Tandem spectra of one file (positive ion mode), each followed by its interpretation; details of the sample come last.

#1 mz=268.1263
268.1260 | 100 <precursor>
250.1140 | 2
182.9630 | 1
169.0582 | 37 <C5H10N2NaO3+>
168.0653 | 19 <C8H10NO3+>
152.0565 | 13
152.0314 | 7 <C5H7NNaO3+>
151.0475 | 8 <C5H8N2NaO2+>
150.0547 | 5 <C8H8NO2+>
136.0616 | 2
132.0440 | 2 <C8H6NO+>
106.0651 | 5 <C7H8N+>
101.0594 | 6 <C5H9O2+>
55.0546 | 2 <C4H7+>
Assignment: Likely formula C10H19N3O4 ([M+Na]+, ion C10H19N3NaO4+). This scan alone may not settle the call. Retention time: 4.5 min.
Candidates for C10H19N3O4 [M+Na]+, with the chance of each: H-Val-Gln-OH, CC(C)C(N)C(=O)NC(CCC(N)=O)C(=O)O: 0.21; Glutaminyl-Valine, CC(C)C(NC(=O)C(N)CCC(N)=O)C(=O)O: 0.04; none of these: 0.75

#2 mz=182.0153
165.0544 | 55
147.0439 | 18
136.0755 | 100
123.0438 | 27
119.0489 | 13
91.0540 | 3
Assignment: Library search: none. No formula scored well. Retention time: 4.5 min.

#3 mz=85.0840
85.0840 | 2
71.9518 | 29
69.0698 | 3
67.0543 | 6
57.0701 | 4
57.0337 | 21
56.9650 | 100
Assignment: Composition C5H10N+; not identified further. The selected precursor is its M+1 isotope peak. Retention time: 4.5 min.

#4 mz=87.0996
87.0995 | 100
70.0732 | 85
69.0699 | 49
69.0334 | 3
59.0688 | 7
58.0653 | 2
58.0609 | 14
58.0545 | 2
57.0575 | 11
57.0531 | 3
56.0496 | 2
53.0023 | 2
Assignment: Composition C5H12N+; not identified further. The selected precursor is its M+1 isotope peak. Retention time: 4.7 min.

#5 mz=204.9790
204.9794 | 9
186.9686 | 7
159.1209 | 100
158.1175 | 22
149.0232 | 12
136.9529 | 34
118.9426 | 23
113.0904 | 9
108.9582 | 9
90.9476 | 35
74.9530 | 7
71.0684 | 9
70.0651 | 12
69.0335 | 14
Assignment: Reads as iron adduct ion (FeC5H9O5+). Retention time: 4.6 min.

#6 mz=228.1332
228.1341 | 100 <precursor>
210.0755 | 4
200.1041 | 1
182.1286 | 27 <C9H16N3O+>
143.9647 | 1
129.0658 | 2 <C5H9N2O2+>
117.0739 | 1
116.0704 | 2 <C5H10NO2+>
84.0445 | 1
83.0602 | 43 <C4H7N2+>
70.0650 | 1
Assignment: Likely formula C10H17N3O3 ([M+H]+, ion C10H18N3O3+). Retention time: 4.5 min.
Candidates for C10H17N3O3 [M+H]+, with the chance of each: CC(C)C(NC(=O)C1CCC(N)=N1)C(=O)O (in silico): 0.15; none of these: 0.85

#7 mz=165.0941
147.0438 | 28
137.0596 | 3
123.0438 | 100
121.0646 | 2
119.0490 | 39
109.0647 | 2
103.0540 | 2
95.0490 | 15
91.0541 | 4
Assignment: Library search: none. No formula scored well. Retention time: 4.5 min.

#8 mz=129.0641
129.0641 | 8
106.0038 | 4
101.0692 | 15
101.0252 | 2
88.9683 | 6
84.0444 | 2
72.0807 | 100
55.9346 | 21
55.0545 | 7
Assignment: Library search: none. No formula scored well. Neutral losses: CO to 101.0692. Retention time: 4.6 min.

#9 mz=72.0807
72.0807 | 100 <precursor>
57.0575 | 29
56.0497 | 4 <C3H6N+>
55.0545 | 83 <C4H7+>
53.0388 | 3
Assignment: Composition C4H10N+; not identified further. May be an in-source fragment. Retention time: 4.5 min.

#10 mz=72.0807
72.0807 | 100 <precursor>
57.0575 | 26
56.0497 | 4 <C3H6N+>
55.0545 | 89 <C4H7+>
53.0389 | 3
Assignment: Composition C4H10N+; not identified further. May be an in-source fragment. Retention time: 4.6 min.

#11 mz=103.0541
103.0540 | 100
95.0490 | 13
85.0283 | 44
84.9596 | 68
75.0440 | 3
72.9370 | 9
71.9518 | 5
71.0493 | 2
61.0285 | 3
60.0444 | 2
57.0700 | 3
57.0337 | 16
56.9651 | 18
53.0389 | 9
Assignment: Composition C8H7+; not identified further. This scan alone may not settle the call. Retention time: 4.6 min.

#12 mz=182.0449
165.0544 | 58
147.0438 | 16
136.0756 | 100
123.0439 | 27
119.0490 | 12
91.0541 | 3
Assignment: Tentative composition C8H8NO4+. This spectrum alone may not be enough to confirm it. Much of the strong signal is not assigned to this ion. Retention time: 4.6 min.

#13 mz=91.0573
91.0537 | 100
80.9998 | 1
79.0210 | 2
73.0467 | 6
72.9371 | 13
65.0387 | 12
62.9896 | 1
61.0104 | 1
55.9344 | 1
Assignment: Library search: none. No formula scored well. Neutral losses: H2O to 73.0467. Retention time: 4.6 min.

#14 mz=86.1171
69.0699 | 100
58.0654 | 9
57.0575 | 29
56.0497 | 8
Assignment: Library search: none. No formula scored well. Retention time: 4.6 min.

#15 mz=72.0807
72.0807 | 100 <precursor>
57.0575 | 29
56.0496 | 4 <C3H6N+>
55.0545 | 86 <C4H7+>
53.0390 | 3
Assignment: Composition C4H10N+; not identified further. Retention time: 4.7 min.

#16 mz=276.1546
276.1545 | 100 <precursor>
258.1353 | 1
258.1082 | 1
244.0745 | 1
200.0845 | 6
186.0759 | 3 <C8H12NO4+>
168.0653 | 4 <C8H10NO3+>
144.0651 | 4 <C6H10NO3+>
138.0550 | 15 <C7H8NO2+>
126.0548 | 6 <C6H8NO2+>
98.0596 | 1 <C5H8NO+>
84.0442 | 1 <C4H6NO+>
Assignment: Likely formula C11H21N3O5 ([M+H]+, ion C11H22N3O5+). This scan alone may not settle the call. Retention time: 4.5 min.

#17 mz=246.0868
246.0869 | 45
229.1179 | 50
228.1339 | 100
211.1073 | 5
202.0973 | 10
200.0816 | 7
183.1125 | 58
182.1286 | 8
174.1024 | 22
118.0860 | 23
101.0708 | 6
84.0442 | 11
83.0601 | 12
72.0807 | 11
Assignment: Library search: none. No formula scored well. By mass alone: 174.1024 C10H12N3+, 118.0860 C5H12NO2+, 101.0708 C4H9N2O+, 84.0442 C4H6NO+, 83.0601 C4H7N2+, 72.0807 C4H10N+. Retention time: 4.5 min.

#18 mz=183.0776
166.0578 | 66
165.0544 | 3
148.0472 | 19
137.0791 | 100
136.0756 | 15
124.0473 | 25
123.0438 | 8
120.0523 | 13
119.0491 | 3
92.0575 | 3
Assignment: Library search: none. No formula scored well. By mass alone: 136.0756 C8H10NO+, 123.0438 C7H7O2+. Often a marker: 136.0756 (tyrosine immonium); isomers are possible. Retention time: 4.5 min.

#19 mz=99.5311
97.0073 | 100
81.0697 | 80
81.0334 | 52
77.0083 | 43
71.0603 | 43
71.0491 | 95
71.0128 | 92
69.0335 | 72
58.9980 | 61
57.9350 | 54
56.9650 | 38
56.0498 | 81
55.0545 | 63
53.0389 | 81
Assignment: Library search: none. No formula scored well. Retention time: 4.7 min.

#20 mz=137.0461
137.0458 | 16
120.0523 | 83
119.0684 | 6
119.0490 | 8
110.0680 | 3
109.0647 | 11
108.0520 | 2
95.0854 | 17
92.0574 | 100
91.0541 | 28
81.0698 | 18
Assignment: Likely formula C5H4N4O ([M+H]+, ion C5H5N4O+). Much of the strong signal is not assigned to this ion. Retention time: 4.5 min.

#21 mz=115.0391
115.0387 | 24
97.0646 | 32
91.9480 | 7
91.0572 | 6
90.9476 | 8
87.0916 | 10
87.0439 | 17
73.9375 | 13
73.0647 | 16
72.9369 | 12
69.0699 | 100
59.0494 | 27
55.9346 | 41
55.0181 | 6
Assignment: Likely formula C5H6O3 ([M+H]+, ion C5H7O3+). Much of the strong signal is not assigned to this ion. Retention time: 4.5 min.

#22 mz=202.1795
202.1798 | 100 <precursor>
184.1084 | 5
184.0604 | 2
138.9707 | 2
128.0712 | 3
102.0914 | 15 <C5H12NO+>
100.0752 | 2 <C5H10NO+>
62.0602 | 8 <C2H8NO+>
Assignment: [M+H]+ of C11H23NO2, probably 4-Hydroxy-1-(2-hydroxyethyl)-2,2,6,6-tetramethylpiperidine, CC1(C)CC(O)CC(C)(C)N1CCO. Retention time: 4.5 min.
Candidates for C11H23NO2 [M+H]+, with the chance of each: 4-Hydroxy-1-(2-hydroxyethyl)-2,2,6,6-tetramethylpiperidine, CC1(C)CC(O)CC(C)(C)N1CCO: 0.78; 1-(methoxymethyl)-2,2,6,6-tetramethylpiperidin-4-ol, COCN1C(C)(C)CC(O)CC1(C)C: 0.03; none of these: 0.19

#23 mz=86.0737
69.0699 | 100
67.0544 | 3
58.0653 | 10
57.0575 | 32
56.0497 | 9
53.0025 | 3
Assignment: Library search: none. No formula scored well. By mass alone: 69.0699 C5H9+. Retention time: 4.5 min.

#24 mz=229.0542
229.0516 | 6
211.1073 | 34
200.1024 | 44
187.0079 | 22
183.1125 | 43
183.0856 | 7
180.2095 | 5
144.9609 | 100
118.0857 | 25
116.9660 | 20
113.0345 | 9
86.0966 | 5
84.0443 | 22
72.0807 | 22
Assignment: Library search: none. No formula scored well. Neutral losses: C3H6 to 187.0079. Retention time: 4.7 min.

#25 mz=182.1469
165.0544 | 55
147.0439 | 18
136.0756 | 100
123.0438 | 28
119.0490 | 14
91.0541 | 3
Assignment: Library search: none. No formula scored well. Retention time: 4.5 min.

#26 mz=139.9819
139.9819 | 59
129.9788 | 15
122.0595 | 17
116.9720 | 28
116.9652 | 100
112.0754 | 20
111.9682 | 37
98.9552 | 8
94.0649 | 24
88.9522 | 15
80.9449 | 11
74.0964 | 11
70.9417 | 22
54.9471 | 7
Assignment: Reads as inorganic or metal-containing ion. Retention time: 4.7 min.

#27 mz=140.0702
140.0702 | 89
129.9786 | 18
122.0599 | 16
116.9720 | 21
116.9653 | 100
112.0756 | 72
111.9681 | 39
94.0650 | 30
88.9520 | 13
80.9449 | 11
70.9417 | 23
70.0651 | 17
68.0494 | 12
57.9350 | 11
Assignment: Tentative composition C7H10NO2+. Retention time: 4.6 min.

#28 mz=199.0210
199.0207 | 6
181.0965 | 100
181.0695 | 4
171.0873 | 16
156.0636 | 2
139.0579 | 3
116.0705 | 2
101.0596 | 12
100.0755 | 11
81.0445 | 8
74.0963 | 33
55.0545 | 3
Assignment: Tentative composition C6H8NaO6+. This ion alone may not settle the call. Much of the strong signal is not assigned to this ion. Retention time: 4.4 min.

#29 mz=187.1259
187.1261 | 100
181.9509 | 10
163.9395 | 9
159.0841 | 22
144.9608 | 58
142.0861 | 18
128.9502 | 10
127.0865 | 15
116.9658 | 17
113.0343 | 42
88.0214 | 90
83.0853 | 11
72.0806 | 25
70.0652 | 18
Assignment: Tentative composition C9H19N2S+. This scan alone may not settle the call. Retention time: 4.8 min.

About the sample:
Species: Homo sapiens
Material: stool
Extract: wet
Treatment: vegan diet
Method: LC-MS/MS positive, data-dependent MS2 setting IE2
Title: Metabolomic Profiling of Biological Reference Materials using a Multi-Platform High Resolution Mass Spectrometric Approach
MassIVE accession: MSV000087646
